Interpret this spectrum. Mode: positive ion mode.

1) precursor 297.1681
61.040:100 67.055:10[C5H7+] 79.054:9[C6H7+] 81.070:10[C6H9+] 93.070:16[C7H9+] 95.085:12[C7H11+] 107.085:8[C8H11+ (loss of C8H14O5)] 121.101:11[C9H13+ (loss of C7H12O5)] 130.050:18 131.085:9[C10H11+ (loss of C6H14O5)] 145.101:9[C11H13+ (loss of C5H12O5)] 197.132:9[C15H17+ (loss of CH8O5)] 203.142:8[C14H19O+ (loss of C2H6O4)] 215.143:16[C15H19O+ (loss of CH6O4)] 233.153:10[C15H21O2+ (loss of CH2O2 + H2O)] 243.138:17[C16H19O2+ (loss of 3 H2O)] 261.148:25[C16H21O3+ (loss of 2 H2O)] 279.158:9[C16H23O4+ (loss of H2O)]
Interpretation: Tentative composition C16H25O5+. This scan alone may not settle the call. Confidence 0.77. Retention time: 4.1 min.

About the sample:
Species: Homo sapiens
MS platform: Q Exactive
Material: urine
Method: C18 RP-UHPLC, positive mode, Q Exactive
Data set: IIN - Seed Urine Data
